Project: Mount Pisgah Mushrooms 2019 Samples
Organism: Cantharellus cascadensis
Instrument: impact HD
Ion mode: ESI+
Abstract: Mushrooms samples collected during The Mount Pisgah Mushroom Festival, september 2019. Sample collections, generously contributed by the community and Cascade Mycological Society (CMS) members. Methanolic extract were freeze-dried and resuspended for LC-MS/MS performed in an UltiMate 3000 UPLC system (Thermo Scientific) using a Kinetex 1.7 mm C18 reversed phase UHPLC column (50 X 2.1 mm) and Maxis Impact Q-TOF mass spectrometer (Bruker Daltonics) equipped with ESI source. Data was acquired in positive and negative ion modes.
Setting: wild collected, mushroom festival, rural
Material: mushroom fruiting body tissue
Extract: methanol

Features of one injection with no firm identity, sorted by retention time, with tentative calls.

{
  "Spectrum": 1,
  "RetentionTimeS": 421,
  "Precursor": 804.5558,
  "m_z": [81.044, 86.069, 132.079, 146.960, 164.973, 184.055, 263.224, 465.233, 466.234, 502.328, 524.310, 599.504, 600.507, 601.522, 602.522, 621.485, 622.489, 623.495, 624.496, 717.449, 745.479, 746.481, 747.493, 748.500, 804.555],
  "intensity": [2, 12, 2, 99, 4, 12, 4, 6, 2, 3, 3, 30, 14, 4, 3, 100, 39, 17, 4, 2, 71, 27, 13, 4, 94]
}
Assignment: Tentatively the lipid PC 36:4 (C44H80NO8P, [M+Na]+). This scan alone may not settle the call.
Annotated peaks: m/z 804.555 C44H80NNaO8P+ (precursor) | m/z 747.493 C41H73NaO8P+ (C3H7N lost) | m/z 745.479 C41H71NaO8P+ (C3H9N lost)

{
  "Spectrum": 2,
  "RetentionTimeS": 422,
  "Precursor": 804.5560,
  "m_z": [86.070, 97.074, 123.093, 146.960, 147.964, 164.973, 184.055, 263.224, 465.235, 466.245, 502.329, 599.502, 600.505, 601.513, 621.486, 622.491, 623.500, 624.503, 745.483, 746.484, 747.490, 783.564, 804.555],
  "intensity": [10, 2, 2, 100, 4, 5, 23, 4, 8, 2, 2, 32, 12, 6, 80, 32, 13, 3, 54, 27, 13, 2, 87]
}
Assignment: Tentatively the lipid PC 36:4 (C44H80NO8P, [M+Na]+). This scan alone may not settle the call.

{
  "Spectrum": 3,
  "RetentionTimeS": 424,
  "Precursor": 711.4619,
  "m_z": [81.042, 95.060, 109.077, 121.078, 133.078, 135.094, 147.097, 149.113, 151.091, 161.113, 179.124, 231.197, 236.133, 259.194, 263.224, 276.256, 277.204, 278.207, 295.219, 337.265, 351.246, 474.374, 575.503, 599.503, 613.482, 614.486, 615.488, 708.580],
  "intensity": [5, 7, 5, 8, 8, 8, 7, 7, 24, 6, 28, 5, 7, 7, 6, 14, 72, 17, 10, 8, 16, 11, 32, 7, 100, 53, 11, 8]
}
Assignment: Neutral losses: H3PO4 to 613.482. Low-mass fragments fit 109.077 C6H9N2+, 95.060 C5H7N2+.

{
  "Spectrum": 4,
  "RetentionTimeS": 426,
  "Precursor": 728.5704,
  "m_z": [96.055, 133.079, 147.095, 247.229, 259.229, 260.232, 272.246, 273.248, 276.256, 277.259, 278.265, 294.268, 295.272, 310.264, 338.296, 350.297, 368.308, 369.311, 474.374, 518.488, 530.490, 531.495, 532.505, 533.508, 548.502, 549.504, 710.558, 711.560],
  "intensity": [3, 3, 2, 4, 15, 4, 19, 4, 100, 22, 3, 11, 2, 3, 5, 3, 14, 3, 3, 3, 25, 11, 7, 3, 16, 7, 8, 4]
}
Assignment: Ion formula probably C41H78NO9+. This scan alone may not settle the call. Much of the strong signal is not assigned to this ion.

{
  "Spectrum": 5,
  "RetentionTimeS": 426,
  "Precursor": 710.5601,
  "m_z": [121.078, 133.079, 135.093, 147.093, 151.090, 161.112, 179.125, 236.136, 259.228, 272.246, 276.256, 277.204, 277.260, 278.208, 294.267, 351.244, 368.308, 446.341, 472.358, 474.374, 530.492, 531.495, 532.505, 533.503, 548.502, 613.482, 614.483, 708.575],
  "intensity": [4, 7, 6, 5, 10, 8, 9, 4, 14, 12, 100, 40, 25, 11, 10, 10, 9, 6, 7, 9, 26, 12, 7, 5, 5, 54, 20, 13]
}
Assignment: Ion formula probably C41H76NO8+. This scan alone may not settle the call.

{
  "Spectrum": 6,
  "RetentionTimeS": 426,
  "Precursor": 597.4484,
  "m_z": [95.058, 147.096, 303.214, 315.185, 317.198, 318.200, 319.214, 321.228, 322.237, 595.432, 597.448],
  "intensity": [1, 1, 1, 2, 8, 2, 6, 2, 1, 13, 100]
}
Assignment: Formula candidates: C33H61N2O7+ (score 0.42, explains 83%).

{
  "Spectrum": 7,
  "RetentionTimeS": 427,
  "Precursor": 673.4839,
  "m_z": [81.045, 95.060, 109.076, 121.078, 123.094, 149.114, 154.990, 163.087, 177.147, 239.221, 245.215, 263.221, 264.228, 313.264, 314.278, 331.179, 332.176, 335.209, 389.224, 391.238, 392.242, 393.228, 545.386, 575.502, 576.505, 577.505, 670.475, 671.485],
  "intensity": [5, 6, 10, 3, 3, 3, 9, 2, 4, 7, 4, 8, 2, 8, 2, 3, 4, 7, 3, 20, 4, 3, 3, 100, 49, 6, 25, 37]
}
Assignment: C37H70O8P+; most likely C37H69O8P as [M+H]+. No structure assigned.

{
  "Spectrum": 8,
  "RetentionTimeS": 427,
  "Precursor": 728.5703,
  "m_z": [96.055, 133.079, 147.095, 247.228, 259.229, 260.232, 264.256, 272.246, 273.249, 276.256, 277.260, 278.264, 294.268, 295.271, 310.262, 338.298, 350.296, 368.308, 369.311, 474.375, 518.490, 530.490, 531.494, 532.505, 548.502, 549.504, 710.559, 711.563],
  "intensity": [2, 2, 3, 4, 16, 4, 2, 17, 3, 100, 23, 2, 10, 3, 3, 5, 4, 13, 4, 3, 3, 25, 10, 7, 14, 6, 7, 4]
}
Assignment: Ion formula probably C41H78NO9+. This scan alone may not settle the call. Much of the strong signal is not assigned to this ion.

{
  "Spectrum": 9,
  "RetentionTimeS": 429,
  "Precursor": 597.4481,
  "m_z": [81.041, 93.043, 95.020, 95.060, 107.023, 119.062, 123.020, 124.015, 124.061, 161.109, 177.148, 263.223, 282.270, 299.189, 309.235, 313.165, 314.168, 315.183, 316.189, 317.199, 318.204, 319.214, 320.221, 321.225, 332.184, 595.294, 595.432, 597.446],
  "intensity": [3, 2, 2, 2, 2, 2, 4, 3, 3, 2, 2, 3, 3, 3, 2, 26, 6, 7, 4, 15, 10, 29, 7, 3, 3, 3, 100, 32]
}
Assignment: Formula candidates: C33H61N2O7+ (score 0.32, explains 81%).

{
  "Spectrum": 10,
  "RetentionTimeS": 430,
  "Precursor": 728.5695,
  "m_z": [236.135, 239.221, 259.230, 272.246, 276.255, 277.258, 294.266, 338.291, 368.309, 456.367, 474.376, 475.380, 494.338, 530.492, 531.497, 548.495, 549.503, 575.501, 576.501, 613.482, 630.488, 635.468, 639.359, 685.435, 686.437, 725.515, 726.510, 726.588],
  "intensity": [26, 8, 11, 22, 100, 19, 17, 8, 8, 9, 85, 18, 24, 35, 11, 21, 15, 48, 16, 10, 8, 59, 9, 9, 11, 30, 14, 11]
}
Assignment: Ion formula probably C41H78NO9+. This scan alone may not settle the call.

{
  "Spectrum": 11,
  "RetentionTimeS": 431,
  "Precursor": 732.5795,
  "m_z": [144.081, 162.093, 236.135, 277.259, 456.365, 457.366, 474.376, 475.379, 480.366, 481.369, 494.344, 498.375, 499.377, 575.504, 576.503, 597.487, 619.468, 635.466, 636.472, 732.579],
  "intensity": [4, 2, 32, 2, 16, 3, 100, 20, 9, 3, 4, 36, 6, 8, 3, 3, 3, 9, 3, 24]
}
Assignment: Ion formula probably C42H79NNaO7+. Another ion of the same compound would help confirm this.

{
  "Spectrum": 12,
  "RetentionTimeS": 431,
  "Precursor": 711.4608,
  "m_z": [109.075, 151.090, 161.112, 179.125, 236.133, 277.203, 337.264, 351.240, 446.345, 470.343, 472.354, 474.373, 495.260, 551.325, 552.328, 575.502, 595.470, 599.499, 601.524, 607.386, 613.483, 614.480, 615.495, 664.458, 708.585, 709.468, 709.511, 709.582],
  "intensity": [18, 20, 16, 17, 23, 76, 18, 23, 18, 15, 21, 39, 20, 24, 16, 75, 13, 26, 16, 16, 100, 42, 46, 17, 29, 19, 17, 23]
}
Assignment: Neutral losses: H3PO4 to 613.483. Low-mass fragments fit 109.075 C6H9N2+.

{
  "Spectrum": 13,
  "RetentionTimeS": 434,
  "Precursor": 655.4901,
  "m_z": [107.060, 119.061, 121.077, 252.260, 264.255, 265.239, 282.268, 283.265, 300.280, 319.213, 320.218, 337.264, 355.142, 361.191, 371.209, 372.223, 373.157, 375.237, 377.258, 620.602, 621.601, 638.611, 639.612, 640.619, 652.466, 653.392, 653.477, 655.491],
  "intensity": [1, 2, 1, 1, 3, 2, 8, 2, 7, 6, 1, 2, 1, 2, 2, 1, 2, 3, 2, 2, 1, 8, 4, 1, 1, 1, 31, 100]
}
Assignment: Formula candidates: C36H67N2O8+ (score 0.26, explains 65%).

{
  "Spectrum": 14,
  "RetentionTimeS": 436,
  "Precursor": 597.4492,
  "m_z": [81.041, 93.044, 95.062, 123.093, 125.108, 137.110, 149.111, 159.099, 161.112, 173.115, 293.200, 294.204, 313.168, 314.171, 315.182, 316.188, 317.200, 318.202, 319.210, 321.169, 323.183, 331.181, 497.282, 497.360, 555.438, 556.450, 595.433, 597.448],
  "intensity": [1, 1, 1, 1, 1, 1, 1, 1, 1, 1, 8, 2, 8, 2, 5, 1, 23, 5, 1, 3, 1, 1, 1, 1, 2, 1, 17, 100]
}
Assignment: Formula candidates: C33H61N2O7+ (score 0.35, explains 81%). Low-mass fragments fit 93.044 C5H5N2+.

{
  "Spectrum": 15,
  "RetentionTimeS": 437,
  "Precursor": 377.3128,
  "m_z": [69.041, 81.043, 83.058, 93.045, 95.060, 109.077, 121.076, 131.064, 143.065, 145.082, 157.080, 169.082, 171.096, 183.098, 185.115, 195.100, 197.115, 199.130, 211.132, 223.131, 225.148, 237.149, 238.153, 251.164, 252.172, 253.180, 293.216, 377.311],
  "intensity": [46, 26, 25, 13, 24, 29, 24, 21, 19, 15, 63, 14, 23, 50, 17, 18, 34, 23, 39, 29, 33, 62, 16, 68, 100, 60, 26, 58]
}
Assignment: Low-mass fragments fit 95.060 C5H7N2+, 93.045 C5H5N2+.
